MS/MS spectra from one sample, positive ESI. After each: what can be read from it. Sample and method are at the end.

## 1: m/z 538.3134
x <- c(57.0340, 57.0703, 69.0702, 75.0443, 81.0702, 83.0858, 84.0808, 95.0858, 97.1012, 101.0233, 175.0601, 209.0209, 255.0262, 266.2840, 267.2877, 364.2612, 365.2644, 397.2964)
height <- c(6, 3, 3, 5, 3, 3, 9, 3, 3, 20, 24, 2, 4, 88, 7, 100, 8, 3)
Tentatively the lipid PE O-20:2;O2 (C25H48NO9P, [M+H]+). tR 6.5 min.
Fragment ions: 57.0340 C3H5O+ | 75.0443 C3H7O2+ | 84.0808 C5H10N+ | 101.0233 C4H5O3+ | 175.0601 C7H11O5+ | 266.2840 C18H36N+ | 364.2612 C18H39NO4P+

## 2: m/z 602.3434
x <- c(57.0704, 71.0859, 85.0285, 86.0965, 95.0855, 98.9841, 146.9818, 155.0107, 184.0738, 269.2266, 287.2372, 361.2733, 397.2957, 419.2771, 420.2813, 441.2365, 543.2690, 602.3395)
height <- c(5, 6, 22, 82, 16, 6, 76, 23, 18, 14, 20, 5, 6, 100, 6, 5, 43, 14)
Tentatively the lipid PC 20:1;O (C28H54NO9P, [M+Na]+). tR 6.5 min.
Fragment ions: 57.0704 C4H9+ | 71.0859 C5H11+ | 85.0285 C4H5O2+ | 86.0965 C5H12N+ | 95.0855 C7H11+ | 146.9818 C2H5NaO4P+ | 269.2266 C20H29+ | 287.2372 C20H31O+ | 361.2733 C23H37O3+ | 397.2957 C23H41O5+ | 419.2771 C23H40NaO5+ | 441.2365 C21H39NaO6P+ | 543.2690 C25H45NaO9P+ | 602.3395 precursor

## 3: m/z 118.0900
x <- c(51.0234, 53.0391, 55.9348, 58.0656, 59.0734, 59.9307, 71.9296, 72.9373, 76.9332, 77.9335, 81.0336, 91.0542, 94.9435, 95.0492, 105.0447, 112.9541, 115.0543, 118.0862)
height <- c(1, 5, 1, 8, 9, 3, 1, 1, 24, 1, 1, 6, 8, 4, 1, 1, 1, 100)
Unknown. tR 6.5 min.

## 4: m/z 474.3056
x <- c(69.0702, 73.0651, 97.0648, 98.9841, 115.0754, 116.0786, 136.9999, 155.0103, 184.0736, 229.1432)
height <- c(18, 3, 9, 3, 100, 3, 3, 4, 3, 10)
Tentatively 1,8,15,22-tetraoxacyclooctacosane-2,9,16,23-tetrone, O=C1CCCCCOC(=O)CCCCCOC(=O)CCCCCOC(=O)CCCCCO1 (C24H40O8, [M+NH4]+). tR 6.5 min.
Fragment ions: 69.0702 C5H9+ | 97.0648 C6H9O+ | 115.0754 C6H11O2+ | 229.1432 C12H21O4+
Structure candidates for C24H40O8 [M+NH4]+, most likely first: 1,8,15,22-tetraoxacyclooctacosane-2,9,16,23-tetrone, O=C1CCCCCOC(=O)CCCCCOC(=O)CCCCCOC(=O)CCCCCO1 (55%) | CC1CCCC(=O)OC(C)CCCC(=O)OC(C)CCCC(=O)OC(C)CCCC(=O)O1 (in silico) (4%) | none of these (41%)

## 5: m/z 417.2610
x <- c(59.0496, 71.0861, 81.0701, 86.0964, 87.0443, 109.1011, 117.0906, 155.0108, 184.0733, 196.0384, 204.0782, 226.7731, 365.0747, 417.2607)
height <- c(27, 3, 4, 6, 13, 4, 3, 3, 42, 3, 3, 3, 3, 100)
By mass alone: 109.1011 C8H13+, 87.0443 C4H7O2+, 86.0964 C5H12N+, 81.0701 C6H9+, 71.0861 C5H11+, 59.0496 C3H7O+. tR 6.5 min.

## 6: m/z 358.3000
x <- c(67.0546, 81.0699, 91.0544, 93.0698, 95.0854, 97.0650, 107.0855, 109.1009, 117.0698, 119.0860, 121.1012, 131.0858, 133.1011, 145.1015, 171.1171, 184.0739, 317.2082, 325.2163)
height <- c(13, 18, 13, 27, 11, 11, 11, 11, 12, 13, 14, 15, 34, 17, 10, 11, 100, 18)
By mass alone: 145.1015 C11H13+, 133.1011 C10H13+, 131.0858 C10H11+, 121.1012 C9H13+, 119.0860 C9H11+, 117.0698 C9H9+, 109.1009 C8H13+, 107.0855 C8H11+, 97.0650 C6H9O+, 95.0854 C7H11+, 93.0698 C7H9+, 91.0544 C7H7+, 81.0699 C6H9+, 67.0546 C5H7+. tR 6.5 min.

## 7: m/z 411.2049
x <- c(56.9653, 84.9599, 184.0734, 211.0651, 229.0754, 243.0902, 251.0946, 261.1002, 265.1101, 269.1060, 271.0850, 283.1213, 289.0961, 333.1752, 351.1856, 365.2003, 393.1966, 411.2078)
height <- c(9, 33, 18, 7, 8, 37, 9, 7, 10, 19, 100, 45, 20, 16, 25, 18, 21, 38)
Mass differences fit CH2O2 to 365.2003. tR 6.5 min.

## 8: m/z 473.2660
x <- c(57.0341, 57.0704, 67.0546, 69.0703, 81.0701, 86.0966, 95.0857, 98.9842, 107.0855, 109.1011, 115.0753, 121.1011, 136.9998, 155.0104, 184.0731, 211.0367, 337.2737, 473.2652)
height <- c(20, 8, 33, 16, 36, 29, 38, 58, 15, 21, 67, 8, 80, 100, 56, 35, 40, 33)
By mass alone: 121.1011 C9H13+, 115.0753 C6H11O2+, 109.1011 C8H13+, 107.0855 C8H11+, 95.0857 C7H11+, 86.0966 C5H12N+, 81.0701 C6H9+, 69.0703 C5H9+, 67.0546 C5H7+, 57.0704 C4H9+, 57.0341 C3H5O+. tR 6.6 min.

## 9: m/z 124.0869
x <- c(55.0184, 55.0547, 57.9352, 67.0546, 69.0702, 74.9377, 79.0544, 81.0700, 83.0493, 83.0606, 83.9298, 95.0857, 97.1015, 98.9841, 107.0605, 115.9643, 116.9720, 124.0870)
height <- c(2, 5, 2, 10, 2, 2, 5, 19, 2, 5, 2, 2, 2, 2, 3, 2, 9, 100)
Likely formula C6H9N3 ([M+H]+, ion C6H10N3+). tR 6.6 min.

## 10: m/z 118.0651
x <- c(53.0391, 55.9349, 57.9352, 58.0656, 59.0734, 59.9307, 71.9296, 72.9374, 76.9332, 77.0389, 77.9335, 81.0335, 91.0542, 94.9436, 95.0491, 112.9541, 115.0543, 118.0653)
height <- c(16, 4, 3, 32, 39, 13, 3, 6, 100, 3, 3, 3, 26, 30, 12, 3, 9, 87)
The ion is C8H8N+. tR 6.6 min.

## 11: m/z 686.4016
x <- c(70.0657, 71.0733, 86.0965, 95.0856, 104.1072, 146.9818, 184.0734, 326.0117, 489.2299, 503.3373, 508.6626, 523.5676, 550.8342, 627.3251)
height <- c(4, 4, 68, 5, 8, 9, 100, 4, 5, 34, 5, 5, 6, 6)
Best ion formula, uncertain: C33H62NNaO10P+. Class: Glycerophospholipids. tR 6.6 min.
Fragment ions: 86.0965 C5H12N+ | 95.0856 C7H11+ | 104.1072 C5H14NO+ | 146.9818 C2H5NaO4P+ | 503.3373 C30H47O6+ | 627.3251 C30H53NaO10P+

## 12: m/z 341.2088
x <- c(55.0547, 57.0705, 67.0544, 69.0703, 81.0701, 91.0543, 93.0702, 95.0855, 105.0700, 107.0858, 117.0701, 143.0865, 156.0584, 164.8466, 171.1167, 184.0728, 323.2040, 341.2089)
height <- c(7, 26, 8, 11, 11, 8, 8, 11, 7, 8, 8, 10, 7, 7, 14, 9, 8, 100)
By mass alone: 171.1167 C13H15+, 117.0701 C9H9+, 107.0858 C8H11+, 105.0700 C8H9+, 95.0855 C7H11+, 93.0702 C7H9+, 91.0543 C7H7+, 81.0701 C6H9+, 69.0703 C5H9+, 67.0544 C5H7+, 57.0705 C4H9+, 55.0547 C4H7+. Often a marker: 91.0543 (benzyl or tropylium); isomers are possible. Ranked ion formulas (unconfirmed): C15H34O6P+ 0.16. tR 6.6 min.

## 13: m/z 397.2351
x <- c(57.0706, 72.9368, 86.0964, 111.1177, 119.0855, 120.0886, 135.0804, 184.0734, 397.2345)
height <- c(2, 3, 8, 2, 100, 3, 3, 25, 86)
Best ion formula, uncertain: C23H34NaO4+. This ion alone may not settle the call. tR 6.6 min.
Fragment ions: 119.0855 C9H11+ | 184.0734 C9H12O4+• | 397.2345 precursor

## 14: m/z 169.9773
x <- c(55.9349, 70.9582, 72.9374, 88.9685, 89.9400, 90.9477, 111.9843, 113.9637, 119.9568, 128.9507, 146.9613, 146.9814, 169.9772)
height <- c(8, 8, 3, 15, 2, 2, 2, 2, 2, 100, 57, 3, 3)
Reads as inorganic or metal-containing ion. tR 6.6 min.

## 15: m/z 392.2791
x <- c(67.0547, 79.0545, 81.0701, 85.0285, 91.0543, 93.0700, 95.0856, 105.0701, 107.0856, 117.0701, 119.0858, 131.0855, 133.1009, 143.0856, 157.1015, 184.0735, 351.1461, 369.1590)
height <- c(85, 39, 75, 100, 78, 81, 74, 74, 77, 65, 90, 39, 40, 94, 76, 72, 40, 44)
Ranked ion formulas (unconfirmed): C23H38NO4+ 0.88. Under C23H38NO4+: peaks explained: 157.1015 C12H13+, 143.0856 C11H11+, 133.1009 C10H13+, 131.0855 C10H11+, 119.0858 C9H11+, 117.0701 C9H9+, 107.0856 C8H11+, 105.0701 C8H9+, 95.0856 C7H11+, 93.0700 C7H9+, 91.0543 C7H7+, 85.0285 C4H5O2+, 81.0701 C6H9+, 79.0545 C6H7+, 67.0547 C5H7+. tR 6.6 min.

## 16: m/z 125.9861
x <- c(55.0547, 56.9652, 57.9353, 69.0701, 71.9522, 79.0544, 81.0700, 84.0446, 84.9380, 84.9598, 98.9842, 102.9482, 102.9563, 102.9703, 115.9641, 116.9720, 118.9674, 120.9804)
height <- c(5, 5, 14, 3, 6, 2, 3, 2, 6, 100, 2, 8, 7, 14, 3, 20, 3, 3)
Reads as inorganic or metal-containing ion. tR 6.6 min.

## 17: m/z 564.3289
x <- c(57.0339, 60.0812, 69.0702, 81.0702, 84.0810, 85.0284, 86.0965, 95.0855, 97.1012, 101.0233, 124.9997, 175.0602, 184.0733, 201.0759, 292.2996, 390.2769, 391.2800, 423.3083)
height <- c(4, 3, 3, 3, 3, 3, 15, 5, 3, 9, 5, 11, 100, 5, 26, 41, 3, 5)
Likely formula C27H50NO9P ([M+H]+, ion C27H51NO9P+). Class: Glycerophospholipids. A better scan would help confirm this. tR 6.6 min.
Fragment ions: 86.0965 C5H12N+ | 95.0855 C7H11+ | 101.0233 C4H5O3+ | 124.9997 C2H6O4P+ | 175.0602 C7H11O5+ | 184.0733 C5H15NO4P+ | 201.0759 C9H13O5+ | 292.2996 C20H38N+ | 390.2769 C20H41NO4P+

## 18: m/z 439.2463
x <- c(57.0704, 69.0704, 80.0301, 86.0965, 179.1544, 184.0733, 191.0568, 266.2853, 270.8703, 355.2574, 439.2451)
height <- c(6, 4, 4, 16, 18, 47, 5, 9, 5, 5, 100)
By mass alone: 86.0965 C5H12N+, 69.0704 C5H9+, 57.0704 C4H9+. tR 6.7 min.

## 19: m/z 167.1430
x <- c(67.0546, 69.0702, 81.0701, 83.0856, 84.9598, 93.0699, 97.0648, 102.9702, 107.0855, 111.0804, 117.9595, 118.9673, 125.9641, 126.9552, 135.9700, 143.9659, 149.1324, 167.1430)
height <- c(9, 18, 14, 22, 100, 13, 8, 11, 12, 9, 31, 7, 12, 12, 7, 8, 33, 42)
The ion is C11H19O+. Some main peaks are unassigned, so the spectrum may be mixed. tR 6.7 min.

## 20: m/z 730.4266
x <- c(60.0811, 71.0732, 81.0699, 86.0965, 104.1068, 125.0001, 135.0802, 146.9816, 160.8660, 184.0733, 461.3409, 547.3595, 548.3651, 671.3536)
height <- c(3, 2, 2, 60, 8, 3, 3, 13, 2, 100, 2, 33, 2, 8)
Best ion formula, uncertain: C35H66NNaO11P+. Class: Glycerophospholipids. tR 6.7 min.
Fragment ions: 86.0965 C5H12N+ | 104.1068 C5H14NO+ | 146.9816 C2H5NaO4P+ | 671.3536 C32H57NaO11P+

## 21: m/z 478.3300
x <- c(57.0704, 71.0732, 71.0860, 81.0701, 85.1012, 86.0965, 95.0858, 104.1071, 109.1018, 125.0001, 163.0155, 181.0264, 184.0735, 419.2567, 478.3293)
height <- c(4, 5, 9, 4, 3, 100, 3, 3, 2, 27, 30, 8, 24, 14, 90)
Probably LPC 16:0, C24H50NO7P, as [M+H-H2O]+. tR 6.7 min.
Fragment ions: 57.0704 C4H9+ | 71.0860 C5H11+ | 86.0965 C5H12N+ | 125.0001 C2H6O4P+ | 163.0155 C5H8O4P+ | 181.0264 C5H10O5P+ | 184.0735 C5H15NO4P+ | 419.2567 C21H40O6P+ | 478.3293 precursor

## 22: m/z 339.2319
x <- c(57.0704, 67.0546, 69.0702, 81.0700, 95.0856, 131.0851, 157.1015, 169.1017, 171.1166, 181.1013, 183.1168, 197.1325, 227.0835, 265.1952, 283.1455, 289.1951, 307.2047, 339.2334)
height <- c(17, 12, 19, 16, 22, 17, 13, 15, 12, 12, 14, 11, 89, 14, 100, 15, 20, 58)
The ion is C23H31O2+. A better scan would help confirm this. tR 6.7 min.
Fragment ions: 57.0704 C4H9+ | 67.0546 C5H7+ | 69.0702 C5H9+ | 81.0700 C6H9+ | 95.0856 C7H11+ | 131.0851 C10H11+ | 157.1015 C12H13+ | 169.1017 C13H13+ | 171.1166 C13H15+ | 181.1013 C14H13+ | 183.1168 C14H15+ | 197.1325 C15H17+ | 265.1952 C20H25+ | 289.1951 C22H25+ | 307.2047 C22H27O+ | 339.2334 precursor

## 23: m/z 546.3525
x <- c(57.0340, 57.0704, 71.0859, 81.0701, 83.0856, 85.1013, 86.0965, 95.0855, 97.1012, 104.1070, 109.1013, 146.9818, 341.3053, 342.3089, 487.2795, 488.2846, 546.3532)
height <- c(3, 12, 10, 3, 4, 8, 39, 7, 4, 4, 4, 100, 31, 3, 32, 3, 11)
Likely formula C26H54NO7P ([M+Na]+, ion C26H54NNaO7P+). Class: Glycerophospholipids. tR 6.7 min.
Fragment ions: 57.0704 C4H9+ | 71.0859 C5H11+ | 83.0856 C6H11+ | 85.1013 C6H13+ | 86.0965 C5H12N+ | 95.0855 C7H11+ | 104.1070 C5H14NO+ | 109.1013 C8H13+ | 146.9818 C2H5NaO4P+ | 341.3053 C21H41O3+ | 487.2795 C23H45NaO7P+ | 546.3532 precursor

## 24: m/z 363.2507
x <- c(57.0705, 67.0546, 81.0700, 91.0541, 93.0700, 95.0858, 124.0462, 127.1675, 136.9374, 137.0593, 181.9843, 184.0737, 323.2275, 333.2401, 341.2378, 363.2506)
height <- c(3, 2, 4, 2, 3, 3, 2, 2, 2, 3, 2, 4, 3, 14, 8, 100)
Best ion formula, uncertain: C20H36NaO4+. A better scan would help confirm this. tR 6.7 min.
Fragment ions: 57.0705 C4H9+ | 67.0546 C5H7+ | 81.0700 C6H9+ | 91.0541 C7H7+ | 93.0700 C7H9+ | 95.0858 C7H11+ | 137.0593 C8H9O2+ | 333.2401 C19H34NaO3+ | 363.2506 precursor
Structure candidates for C20H36O4 [M+Na]+, most likely first: Bis(2-ethylhexyl), CCCCC(CC)COC(=O)C=CC(=O)OCC(CC)CCCC (21%) | none of these (79%)

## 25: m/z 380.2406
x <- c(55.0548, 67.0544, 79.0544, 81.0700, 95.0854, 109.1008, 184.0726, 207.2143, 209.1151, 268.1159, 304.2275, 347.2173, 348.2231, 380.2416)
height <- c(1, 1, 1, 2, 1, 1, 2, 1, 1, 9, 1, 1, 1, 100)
Best ion formula, uncertain: C19H35NNaO5+. tR 6.8 min.
Fragment ions: 55.0548 C4H7+ | 67.0544 C5H7+ | 79.0544 C6H7+ | 81.0700 C6H9+ | 95.0854 C7H11+ | 109.1008 C8H13+ | 209.1151 C10H18NaO3+ | 268.1159 C11H19NNaO5+ | 304.2275 C19H30NO2+ | 380.2416 precursor

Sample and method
Sample origin: Mus musculus
Acquired on: Q Exactive
Preparation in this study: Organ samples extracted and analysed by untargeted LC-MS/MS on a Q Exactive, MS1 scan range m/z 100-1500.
Sample metadata: sex: female; material: heart
Study: ABX 3D Mouse Plates 22-28
Tags: 3DMouse
